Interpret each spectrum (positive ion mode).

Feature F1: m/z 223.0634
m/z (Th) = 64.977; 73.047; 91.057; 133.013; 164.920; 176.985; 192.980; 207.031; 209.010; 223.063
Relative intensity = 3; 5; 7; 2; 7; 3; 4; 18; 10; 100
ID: Reads as siloxane background ion. Estimated probability 0.95. Retention 9.9 min.

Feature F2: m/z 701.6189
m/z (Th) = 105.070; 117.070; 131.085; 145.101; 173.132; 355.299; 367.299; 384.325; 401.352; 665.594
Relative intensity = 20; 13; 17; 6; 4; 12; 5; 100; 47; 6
assignment = C8H9+; C9H9+; C10H11+; C11H13+; -; C25H39O+; C26H39O+; C26H42NO+; C26H45N2O+; -
ID: Ion formula probably C44H81N2O4+. Class: Fatty Acyls. Estimated probability 0.67. Retention 9.9 min.
Candidates for C44H80N2O4 [M+H]+, with the chance of each: CCCCCCC(O)CCCCCCCCCCC(=O)NCc1cccc(CNC(=O)CCCCCCCCCCC(O)CCCCCC)c1: 0.33; not listed: 0.67

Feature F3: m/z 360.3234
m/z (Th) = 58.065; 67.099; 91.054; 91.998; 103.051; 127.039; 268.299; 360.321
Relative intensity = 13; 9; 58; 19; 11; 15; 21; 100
assignment = C3H8N+; -; C7H7+; -; -; -; C18H38N+; C22H43NNaO+ precursor
ID: Tentatively the lipid FA 22:1 amide (C22H43NO, [M+Na]+). Another ion of the same compound would help confirm this. Estimated probability 0.72. Retention 9.9 min.

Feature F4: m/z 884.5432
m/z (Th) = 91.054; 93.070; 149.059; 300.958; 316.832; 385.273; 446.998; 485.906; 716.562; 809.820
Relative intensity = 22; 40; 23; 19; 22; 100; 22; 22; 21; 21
assignment = C7H7+; C7H9+; C9H9O2+; -; -; C25H37O3+; -; -; C47H74NO4+; -
ID: Ion formula probably C50H79NO10P+. Estimated probability 0.84. Retention 9.9 min.

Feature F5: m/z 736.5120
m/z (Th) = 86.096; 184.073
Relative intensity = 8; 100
assignment = C5H12N+; C5H15NO4P+
ID: Tentatively the lipid PC 30:1;O2 (C38H74NO10P, [M+H]+). Estimated probability 0.82. Retention 9.9 min.

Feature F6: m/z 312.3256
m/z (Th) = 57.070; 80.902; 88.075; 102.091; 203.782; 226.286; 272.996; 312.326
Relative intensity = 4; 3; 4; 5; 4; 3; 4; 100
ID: Ion C20H42NO+, likely [M+H]+ of C20H41NO; structure open. Retention 9.9 min.

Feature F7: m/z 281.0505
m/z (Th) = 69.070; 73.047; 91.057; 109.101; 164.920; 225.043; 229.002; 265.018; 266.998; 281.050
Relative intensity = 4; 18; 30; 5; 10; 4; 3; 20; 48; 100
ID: Reads as siloxane background ion. Estimated probability 0.95. Retention 10.0 min.

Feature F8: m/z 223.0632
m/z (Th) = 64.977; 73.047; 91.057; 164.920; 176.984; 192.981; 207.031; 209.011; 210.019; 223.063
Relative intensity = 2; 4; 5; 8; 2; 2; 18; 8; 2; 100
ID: Reads as siloxane background ion. Estimated probability 0.95. Retention 10.0 min.

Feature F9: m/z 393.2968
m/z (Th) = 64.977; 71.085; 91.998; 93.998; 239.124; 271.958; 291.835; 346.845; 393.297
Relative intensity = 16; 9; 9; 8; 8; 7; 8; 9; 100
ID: Composition C22H42NaO4+; not identified further. A better scan would help confirm this. Retention 10.0 min.

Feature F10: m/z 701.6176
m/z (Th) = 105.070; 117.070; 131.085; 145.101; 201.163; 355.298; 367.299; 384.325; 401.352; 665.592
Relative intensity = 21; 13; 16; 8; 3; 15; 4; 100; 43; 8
assignment = C8H9+; C9H9+; C10H11+; C11H13+; -; C25H39O+; C26H39O+; C26H42NO+; C26H45N2O+; -
ID: Ion formula probably C44H81N2O4+. Estimated probability 0.67. Retention 10.0 min.
Candidates for C44H80N2O4 [M+H]+, with the chance of each: CCCCCCC(O)CCCCCCCCCCC(=O)NCc1cccc(CNC(=O)CCCCCCCCCCC(O)CCCCCC)c1: 0.33; not listed: 0.67

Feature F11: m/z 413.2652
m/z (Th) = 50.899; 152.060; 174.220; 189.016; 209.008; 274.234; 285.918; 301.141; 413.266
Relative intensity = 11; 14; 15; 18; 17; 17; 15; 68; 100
assignment = -; -; -; C8H6NaO4+; -; -; -; C16H22NaO4+; C24H38NaO4+ precursor
ID: Tentatively Dioctyl Phthalate, CCCCCCCCOC(=O)c1ccccc1C(=O)OCCCCCCCC or a related isomer (C24H38O4, [M+Na]+). Class: Benzene and substituted derivatives. Estimated probability 0.56. Retention 10.0 min.
Candidates for C24H38O4 [M+Na]+, with the chance of each: Dioctyl Phthalate, CCCCCCCCOC(=O)c1ccccc1C(=O)OCCCCCCCC: 0.56; Diisooctyl phthalate, CC(C)CCCCCOC(=O)c1ccccc1C(=O)OCCCCCC(C)C: 0.08; not listed: 0.36

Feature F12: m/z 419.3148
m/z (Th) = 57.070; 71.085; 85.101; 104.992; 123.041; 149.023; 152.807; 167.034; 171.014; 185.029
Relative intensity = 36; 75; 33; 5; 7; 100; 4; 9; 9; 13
assignment = C4H9+; C5H11+; C6H13+; -; -; C8H5O3+; -; C8H7O4+; -; -
ID: Ion C26H43O4+, likely [M+H]+ of C26H42O4; structure open. Estimated probability 0.96. Retention 10.0 min.
Candidates for C26H42O4 [M+H]+, with the chance of each: Diisononyl phthalate, CC(C)CCCCCCOC(=O)c1ccccc1C(=O)OCCCCCCC(C)C: 0.30; Bis(3,5,5-trimethylhexyl) phthalate, CC(CCOC(=O)c1ccccc1C(=O)OCCC(C)CC(C)(C)C)CC(C)(C)C: 0.05; bis(2,4-dimethylheptyl) benzene-1,2-dicarboxylate, CCCC(C)CC(C)COC(=O)c1ccccc1C(=O)OCC(C)CC(C)CCC: 0.03; not listed: 0.62

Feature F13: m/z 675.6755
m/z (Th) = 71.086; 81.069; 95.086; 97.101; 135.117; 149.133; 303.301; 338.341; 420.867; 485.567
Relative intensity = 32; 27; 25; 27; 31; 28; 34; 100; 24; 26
assignment = C5H11+; C6H9+; C7H11+; C7H13+; C10H15+; C11H17+; -; C22H44NO+; -; -
ID: Tentatively the lipid FA 22:1 amide (C22H43NO, [2M+H]+). Another ion of the same compound would help confirm this. Estimated probability 0.91. Retention 10.1 min.

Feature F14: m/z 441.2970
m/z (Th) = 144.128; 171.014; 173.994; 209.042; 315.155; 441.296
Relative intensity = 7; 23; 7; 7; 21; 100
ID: Ion formula probably C26H42NaO4+. Retention 10.1 min.

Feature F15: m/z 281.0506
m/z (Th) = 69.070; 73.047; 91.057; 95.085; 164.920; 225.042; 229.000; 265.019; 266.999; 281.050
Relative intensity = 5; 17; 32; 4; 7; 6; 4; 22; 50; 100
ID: Reads as siloxane background ion. Estimated probability 0.95. Retention 10.1 min.

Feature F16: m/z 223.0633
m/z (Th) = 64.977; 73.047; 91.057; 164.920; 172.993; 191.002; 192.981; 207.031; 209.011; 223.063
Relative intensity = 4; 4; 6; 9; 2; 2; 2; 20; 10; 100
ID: Reads as siloxane background ion. Estimated probability 0.95. Retention 10.1 min.

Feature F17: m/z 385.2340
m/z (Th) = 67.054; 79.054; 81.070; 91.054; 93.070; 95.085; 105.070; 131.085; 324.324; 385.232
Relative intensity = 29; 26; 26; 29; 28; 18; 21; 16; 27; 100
assignment = C5H7+; C6H7+; C6H9+; C7H7+; C7H9+; C7H11+; C8H9+; C10H11+; -; C22H34NaO4+ precursor
ID: Ion C22H34NaO4+, likely [M+Na]+ of C22H34O4; structure open. Estimated probability 0.85. Retention 10.1 min.

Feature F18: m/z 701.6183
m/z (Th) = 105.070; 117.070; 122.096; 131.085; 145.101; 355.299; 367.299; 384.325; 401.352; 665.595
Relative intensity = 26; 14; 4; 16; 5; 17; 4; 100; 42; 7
assignment = C8H9+; C9H9+; C8H12N+; C10H11+; C11H13+; C25H39O+; C26H39O+; C26H42NO+; C26H45N2O+; C44H77N2O2+
ID: Ion formula probably C44H81N2O4+. Class: Fatty Acyls. Estimated probability 0.67. Retention 10.1 min.
Candidates for C44H80N2O4 [M+H]+, with the chance of each: CCCCCCC(O)CCCCCCCCCCC(=O)NCc1cccc(CNC(=O)CCCCCCCCCCC(O)CCCCCC)c1: 0.33; not listed: 0.67

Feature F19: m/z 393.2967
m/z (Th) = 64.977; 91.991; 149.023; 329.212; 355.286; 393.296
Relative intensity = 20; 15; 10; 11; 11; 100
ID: Composition C22H42NaO4+; not identified further. Another ion of the same compound would help confirm this. Retention 10.1 min.

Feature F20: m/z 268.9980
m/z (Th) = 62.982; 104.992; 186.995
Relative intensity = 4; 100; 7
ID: Probably not a sample metabolite as such: salt cluster ion, C6H9O6Na4+. Estimated probability 0.97. Retention 10.1 min.

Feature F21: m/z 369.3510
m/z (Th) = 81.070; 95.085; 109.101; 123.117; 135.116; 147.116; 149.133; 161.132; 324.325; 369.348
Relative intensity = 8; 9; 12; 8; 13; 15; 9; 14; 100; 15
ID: Ion formula probably C27H45+. The spectrum may be mixed. Retention 10.2 min.

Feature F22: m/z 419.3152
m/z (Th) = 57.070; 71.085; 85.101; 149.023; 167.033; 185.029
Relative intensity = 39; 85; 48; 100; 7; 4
assignment = C4H9+; C5H11+; C6H13+; C8H5O3+; C8H7O4+; -
ID: Ion C26H43O4+, likely [M+H]+ of C26H42O4; structure open. Estimated probability 0.98. Retention 10.2 min.
Candidates for C26H42O4 [M+H]+, with the chance of each: Diisononyl phthalate, CC(C)CCCCCCOC(=O)c1ccccc1C(=O)OCCCCCCC(C)C: 0.30; Bis(3,5,5-trimethylhexyl) phthalate, CC(CCOC(=O)c1ccccc1C(=O)OCCC(C)CC(C)(C)C)CC(C)(C)C: 0.05; bis(2,4-dimethylheptyl) benzene-1,2-dicarboxylate, CCCC(C)CC(C)COC(=O)c1ccccc1C(=O)OCC(C)CC(C)CCC: 0.03; not listed: 0.62

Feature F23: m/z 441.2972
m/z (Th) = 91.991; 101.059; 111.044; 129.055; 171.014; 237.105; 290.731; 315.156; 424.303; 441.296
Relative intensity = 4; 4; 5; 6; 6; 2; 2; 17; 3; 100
assignment = -; C5H9O2+; C6H7O2+; C6H9O3+; -; -; -; C17H24NaO4+; -; C26H42NaO4+ precursor
ID: Tentatively Diisononyl phthalate, CC(C)CCCCCCOC(=O)c1ccccc1C(=O)OCCCCCCC(C)C or a related isomer (C26H42O4, [M+Na]+). Class: Benzene and substituted derivatives. A better scan would help confirm this. Estimated probability 0.62. Retention 10.2 min.
Candidates for C26H42O4 [M+Na]+, with the chance of each: Diisononyl phthalate, CC(C)CCCCCCOC(=O)c1ccccc1C(=O)OCCCCCCC(C)C: 0.35; not listed: 0.65

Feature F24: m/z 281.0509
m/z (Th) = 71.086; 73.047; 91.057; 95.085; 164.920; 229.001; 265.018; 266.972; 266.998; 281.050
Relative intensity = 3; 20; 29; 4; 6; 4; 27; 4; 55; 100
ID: Reads as siloxane background ion. Estimated probability 0.95. Retention 10.2 min.

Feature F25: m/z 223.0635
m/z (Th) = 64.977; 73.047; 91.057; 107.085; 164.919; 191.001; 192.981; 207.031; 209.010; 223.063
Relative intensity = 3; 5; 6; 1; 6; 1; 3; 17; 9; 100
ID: Reads as siloxane background ion. Estimated probability 0.95. Retention 10.2 min.

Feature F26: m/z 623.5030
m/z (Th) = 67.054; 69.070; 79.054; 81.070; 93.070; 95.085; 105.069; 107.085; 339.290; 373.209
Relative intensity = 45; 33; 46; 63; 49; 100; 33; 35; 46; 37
assignment = C5H7+; C5H9+; C6H7+; C6H9+; C7H9+; C7H11+; C8H9+; C8H11+; C21H39O3+; -
ID: Ion formula probably C41H67O4+. Estimated probability 0.74. Retention 10.2 min.

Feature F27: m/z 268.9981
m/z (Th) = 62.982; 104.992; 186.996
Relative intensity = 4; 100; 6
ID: Probably not a sample metabolite as such: salt cluster ion, C6H9O6Na4+. Estimated probability 0.97. Retention 10.3 min.

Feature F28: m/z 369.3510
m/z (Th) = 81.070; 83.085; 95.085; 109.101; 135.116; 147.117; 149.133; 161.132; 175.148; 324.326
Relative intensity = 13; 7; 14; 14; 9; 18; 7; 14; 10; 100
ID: Composition C27H45+; not identified further. The spectrum may be mixed. Retention 10.3 min.

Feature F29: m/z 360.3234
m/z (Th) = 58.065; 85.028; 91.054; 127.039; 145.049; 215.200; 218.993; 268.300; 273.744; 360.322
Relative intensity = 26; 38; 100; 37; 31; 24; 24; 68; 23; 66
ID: Low-mass fragments fit 127.039 C6H7O3+, 91.054 C7H7+, 85.028 C4H5O2+, 58.065 C3H8N+. Commonly read as 91.054 (benzyl or tropylium), though other structures fit. No confident formula. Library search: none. Retention 10.3 min.

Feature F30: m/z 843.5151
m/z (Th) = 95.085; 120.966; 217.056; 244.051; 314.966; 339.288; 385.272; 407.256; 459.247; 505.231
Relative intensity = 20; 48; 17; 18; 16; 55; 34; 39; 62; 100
assignment = C7H11+; -; -; -; -; C21H39O3+; C25H37O3+; -; C21H41NaO7P+; C25H39NaO7P+
ID: Ion formula probably C46H77NaO10P+. Retention 10.3 min.

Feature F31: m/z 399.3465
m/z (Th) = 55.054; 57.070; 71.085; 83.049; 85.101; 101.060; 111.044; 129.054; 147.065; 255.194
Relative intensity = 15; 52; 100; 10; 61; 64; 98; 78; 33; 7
assignment = C4H7+; C4H9+; C5H11+; C5H7O+; C6H13+; C5H9O2+; C6H7O2+; C6H9O3+; C6H11O4+; C15H27O3+
ID: Ion C24H47O4+, likely [M+H]+ of C24H46O4; structure open. Class: Fatty Acyls. Estimated probability 0.99. Retention 10.3 min.
Candidates for C24H46O4 [M+H]+, with the chance of each: bis(7-methyloctyl) hexanedioate, CC(C)CCCCCCOC(=O)CCCCC(=O)OCCCCCCC(C)C: 0.16; dinonyl hexanedioate, CCCCCCCCCOC(=O)CCCCC(=O)OCCCCCCCCC: 0.03; not listed: 0.81

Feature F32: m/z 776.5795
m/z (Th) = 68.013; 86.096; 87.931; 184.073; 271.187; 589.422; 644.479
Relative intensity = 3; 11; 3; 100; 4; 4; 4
assignment = -; C5H12N+; -; C5H15NO4P+; -; -; C39H67NO4P+
ID: Tentatively the lipid PC 34:1;O (C42H82NO9P, [M+H]+). Estimated probability 0.51. Retention 10.3 min.

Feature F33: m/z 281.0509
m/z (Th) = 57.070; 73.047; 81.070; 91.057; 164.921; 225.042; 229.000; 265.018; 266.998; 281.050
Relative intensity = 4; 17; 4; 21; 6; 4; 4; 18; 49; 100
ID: Reads as siloxane background ion. Estimated probability 0.95. Retention 10.3 min.

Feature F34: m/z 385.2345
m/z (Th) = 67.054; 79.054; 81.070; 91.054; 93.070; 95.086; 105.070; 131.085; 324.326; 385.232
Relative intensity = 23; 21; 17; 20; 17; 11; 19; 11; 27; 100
assignment = C5H7+; C6H7+; C6H9+; C7H7+; C7H9+; C7H11+; C8H9+; C10H11+; -; C22H34NaO4+ precursor
ID: Ion C22H34NaO4+, likely [M+Na]+ of C22H34O4; structure open. Estimated probability 0.85. Retention 10.3 min.

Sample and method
Source: Homo sapiens
MS platform: Thermo Q Exactive Orbitrap
Sample metadata: material: lung cancer cells; genotype: wild type; treatment: 13C3 serine tracer; time: 24 hours; strain: A549; method: reversed phase C18, positive mode
Project: Compare lipid homeostasis in two distinct non-small cell lung cancer cell lines
Accession: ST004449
